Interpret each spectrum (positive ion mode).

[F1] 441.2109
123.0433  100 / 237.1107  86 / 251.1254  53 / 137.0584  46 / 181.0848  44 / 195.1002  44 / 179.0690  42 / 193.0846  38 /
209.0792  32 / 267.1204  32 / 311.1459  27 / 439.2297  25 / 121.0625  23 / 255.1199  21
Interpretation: Likely formula C20H34O9 ([M+Na]+, ion C20H34NaO9+). A better scan would help confirm this. It comes off at 10.8 min.
Peak assignments: m/z 121.0625 C6H10NaO+ | m/z 179.0690 C8H12NaO3+ | m/z 181.0848 C8H14NaO3+ | m/z 193.0846 C9H14NaO3+ | m/z 195.1002 C9H16NaO3+ | m/z 209.0792 C9H14NaO4+ | m/z 267.1204 C12H20NaO5+

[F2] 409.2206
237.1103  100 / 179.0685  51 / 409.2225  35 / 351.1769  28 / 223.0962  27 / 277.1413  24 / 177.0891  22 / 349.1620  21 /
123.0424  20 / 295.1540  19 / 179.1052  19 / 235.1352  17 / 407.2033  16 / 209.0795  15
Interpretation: Best ion formula, uncertain: C20H34NaO7+. The call may need more than this one scan. It comes off at 9.7 min.
Peak assignments: m/z 177.0891 C9H14NaO2+ | m/z 179.0685 C8H12NaO3+ | m/z 179.1052 C9H16NaO2+ | m/z 209.0795 C9H14NaO4+ | m/z 223.0962 C10H16NaO4+ | m/z 235.1352 C14H19O3+ | m/z 277.1413 C14H22NaO4+ | m/z 295.1540 C14H24NaO5+ | m/z 409.2225 C20H34NaO7+ (precursor)

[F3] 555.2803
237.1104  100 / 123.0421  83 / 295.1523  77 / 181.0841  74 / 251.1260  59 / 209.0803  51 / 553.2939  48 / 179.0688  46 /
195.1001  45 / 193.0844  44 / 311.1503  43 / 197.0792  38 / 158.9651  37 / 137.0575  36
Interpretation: Tentative formulas, best first: C26H44NaO11+ 0.11. It comes off at 11.4 min.

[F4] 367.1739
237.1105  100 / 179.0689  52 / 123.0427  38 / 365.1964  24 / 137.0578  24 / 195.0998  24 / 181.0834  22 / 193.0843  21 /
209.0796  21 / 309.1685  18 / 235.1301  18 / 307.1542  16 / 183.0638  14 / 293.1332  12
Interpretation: Likely formula C17H28O7 ([M+Na]+, ion C17H28NaO7+). A better scan would help confirm this. It comes off at 11.0 min.
Peak assignments: m/z 179.0689 C8H12NaO3+ | m/z 183.0638 C7H12NaO4+ | m/z 193.0843 C9H14NaO3+ | m/z 195.0998 C9H16NaO3+ | m/z 209.0796 C9H14NaO4+ | m/z 307.1542 C15H24NaO5+ (C2H4O2 lost) | m/z 309.1685 C15H26NaO5+ (C2H2O2 lost)

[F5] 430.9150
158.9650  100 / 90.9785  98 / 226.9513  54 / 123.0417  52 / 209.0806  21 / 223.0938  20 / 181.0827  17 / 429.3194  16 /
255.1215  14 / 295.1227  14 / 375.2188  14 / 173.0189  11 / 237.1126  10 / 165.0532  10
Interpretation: Probably not a sample metabolite as such: salt cluster ion, C6H6O12Na7+. A better scan would help confirm this. It comes off at 11.4 min.

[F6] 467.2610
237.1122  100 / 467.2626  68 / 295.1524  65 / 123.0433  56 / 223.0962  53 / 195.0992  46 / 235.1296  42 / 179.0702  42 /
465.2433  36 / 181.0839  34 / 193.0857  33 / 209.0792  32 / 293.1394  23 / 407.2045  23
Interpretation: Not annotated. It comes off at 11.0 min.

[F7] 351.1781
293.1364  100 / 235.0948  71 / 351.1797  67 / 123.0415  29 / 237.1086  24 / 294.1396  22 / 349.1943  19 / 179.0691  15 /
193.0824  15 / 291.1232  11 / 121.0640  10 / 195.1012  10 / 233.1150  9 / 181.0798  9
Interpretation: Likely formula C17H28O6 ([M+Na]+, ion C17H28NaO6+). It comes off at 9.5 min.
Peak assignments: m/z 121.0640 C6H10NaO+ | m/z 179.0691 C8H12NaO3+ | m/z 195.1012 C9H16NaO3+ | m/z 233.1150 C12H18NaO3+ | m/z 235.0948 C11H16NaO4+ | m/z 291.1232 C14H20NaO5+ (C3H8O lost) | m/z 293.1364 C14H22NaO5+ (C3H6O lost) | m/z 351.1797 C17H28NaO6+ (precursor)

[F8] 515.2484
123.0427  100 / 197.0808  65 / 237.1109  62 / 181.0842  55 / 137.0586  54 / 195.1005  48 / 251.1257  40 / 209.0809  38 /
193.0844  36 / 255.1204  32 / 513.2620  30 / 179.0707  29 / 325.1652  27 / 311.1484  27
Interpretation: Best ion formula, uncertain: C23H40NaO11+. A better scan would help confirm this. It comes off at 10.3 min.
Peak assignments: m/z 179.0707 C10H11O3+ | m/z 181.0842 C8H14NaO3+ | m/z 193.0844 C9H14NaO3+ | m/z 195.1005 C9H16NaO3+ | m/z 197.0808 C8H14NaO4+ | m/z 251.1257 C12H20NaO4+ | m/z 255.1204 C20H15+ | m/z 311.1484 C14H24NaO6+

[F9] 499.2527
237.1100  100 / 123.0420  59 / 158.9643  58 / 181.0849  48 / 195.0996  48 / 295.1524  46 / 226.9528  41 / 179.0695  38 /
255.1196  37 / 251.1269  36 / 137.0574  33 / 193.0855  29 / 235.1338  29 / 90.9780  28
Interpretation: Best ion formula, uncertain: C23H40NaO10+. A better scan would help confirm this. It comes off at 11.3 min.
Peak assignments: m/z 179.0695 C8H12NaO3+ | m/z 181.0849 C8H14NaO3+ | m/z 193.0855 C9H14NaO3+ | m/z 195.0996 C9H16NaO3+ | m/z 235.1338 C14H19O3+ | m/z 251.1269 C12H20NaO4+ | m/z 255.1196 C20H15+ | m/z 295.1524 C14H24NaO5+

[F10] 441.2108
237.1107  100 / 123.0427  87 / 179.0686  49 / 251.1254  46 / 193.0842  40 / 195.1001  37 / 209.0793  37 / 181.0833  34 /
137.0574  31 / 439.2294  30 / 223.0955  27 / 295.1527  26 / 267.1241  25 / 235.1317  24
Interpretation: Likely formula C20H34O9 ([M+Na]+, ion C20H34NaO9+). A better scan would help confirm this. It comes off at 11.4 min.
Peak assignments: m/z 179.0686 C8H12NaO3+ | m/z 193.0842 C9H14NaO3+ | m/z 195.1001 C9H16NaO3+ | m/z 209.0793 C9H14NaO4+ | m/z 223.0955 C10H16NaO4+ | m/z 235.1317 C12H20NaO3+ | m/z 295.1527 C14H24NaO5+

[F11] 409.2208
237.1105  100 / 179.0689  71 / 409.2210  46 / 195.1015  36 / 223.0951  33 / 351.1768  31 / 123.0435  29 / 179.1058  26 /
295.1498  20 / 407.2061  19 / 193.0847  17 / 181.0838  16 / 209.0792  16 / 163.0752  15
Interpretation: Tentative formulas, best first: C20H34NaO7+ 0.14. It comes off at 10.2 min.

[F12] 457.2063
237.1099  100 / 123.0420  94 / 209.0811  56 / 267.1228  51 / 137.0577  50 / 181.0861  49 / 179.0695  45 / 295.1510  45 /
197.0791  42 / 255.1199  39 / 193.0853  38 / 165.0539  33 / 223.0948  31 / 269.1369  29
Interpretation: Likely formula C20H34O10 ([M+Na]+, ion C20H34NaO10+). A better scan would help confirm this. It comes off at 11.4 min.
Peak assignments: m/z 165.0539 C7H10NaO3+ | m/z 179.0695 C8H12NaO3+ | m/z 193.0853 C9H14NaO3+ | m/z 197.0791 C8H14NaO4+ | m/z 223.0948 C10H16NaO4+ | m/z 269.1369 C12H22NaO5+

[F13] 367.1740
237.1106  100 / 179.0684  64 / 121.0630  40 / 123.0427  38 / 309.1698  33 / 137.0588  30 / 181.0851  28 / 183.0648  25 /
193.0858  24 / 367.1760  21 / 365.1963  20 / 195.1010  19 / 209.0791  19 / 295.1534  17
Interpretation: Likely formula C17H28O7 ([M+Na]+, ion C17H28NaO7+). A better scan would help confirm this. It comes off at 10.4 min.
Peak assignments: m/z 121.0630 C6H10NaO+ | m/z 179.0684 C8H12NaO3+ | m/z 181.0851 C8H14NaO3+ | m/z 183.0648 C7H12NaO4+ | m/z 193.0858 C9H14NaO3+ | m/z 195.1010 C9H16NaO3+ | m/z 209.0791 C9H14NaO4+ | m/z 295.1534 C14H24NaO5+ (C3H4O2 lost) | m/z 367.1760 C17H28NaO7+ (precursor)

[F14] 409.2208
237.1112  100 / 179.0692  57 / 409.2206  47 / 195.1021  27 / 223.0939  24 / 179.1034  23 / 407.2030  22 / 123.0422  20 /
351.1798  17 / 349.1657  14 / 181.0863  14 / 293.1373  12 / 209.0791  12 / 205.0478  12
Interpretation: Best ion formula, uncertain: C20H34NaO7+. The call may need more than this one scan. It comes off at 11.3 min.
Peak assignments: m/z 179.0692 C8H12NaO3+ | m/z 181.0863 C10H13O3+ | m/z 195.1021 C11H15O3+ | m/z 205.0478 C9H10NaO4+ | m/z 209.0791 C9H14NaO4+ | m/z 293.1373 C14H22NaO5+ | m/z 349.1657 C17H26NaO6+ (C3H8O lost) | m/z 351.1798 C17H28NaO6+ (C3H6O lost) | m/z 409.2206 C20H34NaO7+ (precursor)

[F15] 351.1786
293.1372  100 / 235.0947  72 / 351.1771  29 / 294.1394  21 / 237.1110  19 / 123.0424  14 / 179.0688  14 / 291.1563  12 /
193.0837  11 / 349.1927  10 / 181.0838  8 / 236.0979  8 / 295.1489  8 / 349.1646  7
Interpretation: Likely formula C17H28O6 ([M+Na]+, ion C17H28NaO6+). It comes off at 11.2 min.
Peak assignments: m/z 179.0688 C8H12NaO3+ | m/z 181.0838 C8H14NaO3+ | m/z 193.0837 C9H14NaO3+ | m/z 235.0947 C11H16NaO4+ | m/z 293.1372 C14H22NaO5+ (C3H6O lost) | m/z 351.1771 C17H28NaO6+ (precursor)

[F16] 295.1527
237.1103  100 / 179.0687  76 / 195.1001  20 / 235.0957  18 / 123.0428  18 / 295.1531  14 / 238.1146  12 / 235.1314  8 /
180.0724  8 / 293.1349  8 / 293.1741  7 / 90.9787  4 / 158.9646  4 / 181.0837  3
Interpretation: Best ion formula, uncertain: C14H24NaO5+. It comes off at 10.0 min.
Ranked candidates for C14H24O5 [M+Na]+: 1,2-bis[(4S)-2,2-dimethyl-1,3-dioxolan-4-yl]but-3-en-2-ol, C=CC(O)(CC1COC(C)(C)O1)C1COC(C)(C)O1 (16%) | not listed (84%)
Peak assignments: m/z 90.9787 C3NaO2+ | m/z 179.0687 C8H12NaO3+ | m/z 195.1001 C9H16NaO3+ | m/z 235.0957 C11H16NaO4+ (C3H8O lost) | m/z 235.1314 C12H20NaO3+ (C2H4O2 lost) | m/z 295.1531 C14H24NaO5+ (precursor)

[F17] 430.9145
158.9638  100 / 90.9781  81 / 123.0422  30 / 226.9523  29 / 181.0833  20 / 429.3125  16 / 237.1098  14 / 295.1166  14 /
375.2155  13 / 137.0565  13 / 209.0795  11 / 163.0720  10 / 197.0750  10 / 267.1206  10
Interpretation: Probably not a sample metabolite as such: salt cluster ion, C6H6O12Na7+. A better scan would help confirm this. It comes off at 11.5 min.

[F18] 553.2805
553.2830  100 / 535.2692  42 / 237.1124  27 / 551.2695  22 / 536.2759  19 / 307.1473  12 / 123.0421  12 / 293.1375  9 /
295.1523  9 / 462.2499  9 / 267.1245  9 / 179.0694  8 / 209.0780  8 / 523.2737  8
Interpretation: Best ion formula, uncertain: C30H42NaO8+. A better scan would help confirm this. It comes off at 7.9 min.
Peak assignments: m/z 179.0694 C8H12NaO3+ | m/z 267.1245 C14H19O5+ | m/z 293.1375 C14H22NaO5+ | m/z 295.1523 C14H24NaO5+ | m/z 523.2737 C29H40NaO7+ (CH2O lost) | m/z 535.2692 C30H40NaO7+ (H2O lost) | m/z 536.2759 C30H41NaO7+• | m/z 553.2830 C30H42NaO8+ (precursor)

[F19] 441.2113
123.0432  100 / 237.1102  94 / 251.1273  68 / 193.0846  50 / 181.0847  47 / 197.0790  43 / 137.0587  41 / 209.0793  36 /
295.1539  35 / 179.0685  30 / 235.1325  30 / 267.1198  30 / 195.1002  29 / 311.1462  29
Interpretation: Likely formula C20H34O9 ([M+Na]+, ion C20H34NaO9+). A better scan would help confirm this. It comes off at 10.3 min.
Peak assignments: m/z 179.0685 C8H12NaO3+ | m/z 181.0847 C8H14NaO3+ | m/z 193.0846 C9H14NaO3+ | m/z 195.1002 C9H16NaO3+ | m/z 197.0790 C8H14NaO4+ | m/z 209.0793 C9H14NaO4+ | m/z 235.1325 C12H20NaO3+ | m/z 251.1273 C12H20NaO4+ | m/z 295.1539 C14H24NaO5+

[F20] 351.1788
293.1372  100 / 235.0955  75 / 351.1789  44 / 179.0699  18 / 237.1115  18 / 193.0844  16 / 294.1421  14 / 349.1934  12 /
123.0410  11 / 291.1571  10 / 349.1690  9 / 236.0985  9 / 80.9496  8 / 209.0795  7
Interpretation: Likely formula C17H28O6 ([M+Na]+, ion C17H28NaO6+). It comes off at 10.6 min.
Peak assignments: m/z 179.0699 C8H12NaO3+ | m/z 193.0844 C9H14NaO3+ | m/z 209.0795 C9H14NaO4+ | m/z 235.0955 C11H16NaO4+ | m/z 291.1571 C15H24NaO4+ (C2H4O2 lost) | m/z 293.1372 C14H22NaO5+ (C3H6O lost) | m/z 351.1789 C17H28NaO6+ (precursor)

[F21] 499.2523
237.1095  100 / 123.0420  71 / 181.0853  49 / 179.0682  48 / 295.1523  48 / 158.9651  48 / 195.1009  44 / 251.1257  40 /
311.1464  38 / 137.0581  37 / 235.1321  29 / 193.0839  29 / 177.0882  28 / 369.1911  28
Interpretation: Best ion formula, uncertain: C23H40NaO10+. A better scan would help confirm this. It comes off at 10.8 min.
Peak assignments: m/z 179.0682 C8H12NaO3+ | m/z 181.0853 C8H14NaO3+ | m/z 193.0839 C9H14NaO3+ | m/z 195.1009 C9H16NaO3+ | m/z 235.1321 C12H20NaO3+ | m/z 251.1257 C12H20NaO4+ | m/z 295.1523 C14H24NaO5+

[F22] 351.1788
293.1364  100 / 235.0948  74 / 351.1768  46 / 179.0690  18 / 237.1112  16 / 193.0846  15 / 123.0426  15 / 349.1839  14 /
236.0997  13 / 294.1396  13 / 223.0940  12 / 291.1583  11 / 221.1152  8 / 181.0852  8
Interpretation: Likely formula C17H28O6 ([M+Na]+, ion C17H28NaO6+). It comes off at 10.1 min.
Peak assignments: m/z 179.0690 C8H12NaO3+ | m/z 181.0852 C8H14NaO3+ | m/z 193.0846 C9H14NaO3+ | m/z 221.1152 C11H18NaO3+ | m/z 235.0948 C11H16NaO4+ | m/z 291.1583 C15H24NaO4+ (C2H4O2 lost) | m/z 293.1364 C14H22NaO5+ (C3H6O lost) | m/z 351.1768 C17H28NaO6+ (precursor)

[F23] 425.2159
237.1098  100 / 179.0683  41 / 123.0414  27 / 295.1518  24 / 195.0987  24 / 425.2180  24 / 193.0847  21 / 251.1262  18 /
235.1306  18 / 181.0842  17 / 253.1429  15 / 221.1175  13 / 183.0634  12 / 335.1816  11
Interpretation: Likely formula C20H34O8 ([M+Na]+, ion C20H34NaO8+). It comes off at 9.5 min.
Peak assignments: m/z 179.0683 C8H12NaO3+ | m/z 181.0842 C8H14NaO3+ | m/z 183.0634 C7H12NaO4+ | m/z 193.0847 C9H14NaO3+ | m/z 235.1306 C12H20NaO3+ | m/z 251.1262 C12H20NaO4+ | m/z 253.1429 C12H22NaO4+ | m/z 295.1518 C14H24NaO5+ | m/z 425.2180 C20H34NaO8+ (precursor)

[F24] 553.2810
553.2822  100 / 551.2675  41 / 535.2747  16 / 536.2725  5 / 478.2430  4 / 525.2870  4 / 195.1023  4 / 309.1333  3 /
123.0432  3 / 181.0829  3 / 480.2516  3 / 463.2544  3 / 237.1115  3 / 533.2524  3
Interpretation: Losses from the precursor: H2O to 535.2747, CO to 525.2870. It comes off at 7.7 min.

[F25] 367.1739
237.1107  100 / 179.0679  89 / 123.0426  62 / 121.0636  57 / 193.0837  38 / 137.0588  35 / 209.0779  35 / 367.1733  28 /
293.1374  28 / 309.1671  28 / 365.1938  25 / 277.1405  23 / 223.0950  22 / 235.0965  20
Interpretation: Likely formula C17H28O7 ([M+Na]+, ion C17H28NaO7+). A better scan would help confirm this. It comes off at 10.0 min.
Peak assignments: m/z 121.0636 C6H10NaO+ | m/z 193.0837 C9H14NaO3+ | m/z 223.0950 C10H16NaO4+ | m/z 235.0965 C11H16NaO4+ | m/z 293.1374 C14H22NaO5+ (C3H6O2 lost) | m/z 367.1733 C17H28NaO7+ (precursor)

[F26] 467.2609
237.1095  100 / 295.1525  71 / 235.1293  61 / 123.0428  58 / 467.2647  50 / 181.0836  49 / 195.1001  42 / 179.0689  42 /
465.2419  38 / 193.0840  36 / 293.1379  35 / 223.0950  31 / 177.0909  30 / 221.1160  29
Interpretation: Not annotated. It comes off at 11.5 min.

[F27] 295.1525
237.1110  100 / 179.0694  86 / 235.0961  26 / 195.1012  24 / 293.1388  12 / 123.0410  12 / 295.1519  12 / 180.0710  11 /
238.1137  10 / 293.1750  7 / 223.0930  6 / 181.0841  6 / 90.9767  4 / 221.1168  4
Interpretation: Best ion formula, uncertain: C14H24NaO5+. It comes off at 9.5 min.
Ranked candidates for C14H24O5 [M+Na]+: 1,2-bis[(4S)-2,2-dimethyl-1,3-dioxolan-4-yl]but-3-en-2-ol, C=CC(O)(CC1COC(C)(C)O1)C1COC(C)(C)O1 (16%) | not listed (84%)
Peak assignments: m/z 179.0694 C8H12NaO3+ | m/z 181.0841 C8H14NaO3+ | m/z 195.1012 C9H16NaO3+ | m/z 235.0961 C11H16NaO4+ (C3H8O lost) | m/z 295.1519 C14H24NaO5+ (precursor)

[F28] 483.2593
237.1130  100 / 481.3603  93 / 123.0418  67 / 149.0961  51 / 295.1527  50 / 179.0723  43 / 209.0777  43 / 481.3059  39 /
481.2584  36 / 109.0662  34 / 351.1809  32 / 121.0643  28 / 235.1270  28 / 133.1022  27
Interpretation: Small ions: 133.1022 C10H13+, 109.0662 C7H9O+. It comes off at 7.5 min.

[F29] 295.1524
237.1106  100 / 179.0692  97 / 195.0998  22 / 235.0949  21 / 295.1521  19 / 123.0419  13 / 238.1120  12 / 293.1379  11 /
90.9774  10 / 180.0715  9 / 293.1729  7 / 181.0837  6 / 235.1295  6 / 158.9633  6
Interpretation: Best ion formula, uncertain: C14H24NaO5+. It comes off at 10.6 min.
Ranked candidates for C14H24O5 [M+Na]+: 1,2-bis[(4S)-2,2-dimethyl-1,3-dioxolan-4-yl]but-3-en-2-ol, C=CC(O)(CC1COC(C)(C)O1)C1COC(C)(C)O1 (16%) | not listed (84%)
Peak assignments: m/z 179.0692 C8H12NaO3+ | m/z 181.0837 C8H14NaO3+ | m/z 195.0998 C9H16NaO3+ | m/z 235.0949 C11H16NaO4+ (C3H8O lost) | m/z 295.1521 C14H24NaO5+ (precursor)

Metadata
Species: Ceratotherium simum simum
MS platform: maXis
Preparation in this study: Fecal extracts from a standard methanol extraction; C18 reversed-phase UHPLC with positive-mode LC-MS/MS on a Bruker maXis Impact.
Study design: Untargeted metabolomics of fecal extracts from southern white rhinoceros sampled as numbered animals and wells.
Material: feces
Method: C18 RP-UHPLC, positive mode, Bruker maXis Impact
Extract: methanol
Data set: SD Zoo - TheWilds - Maxis
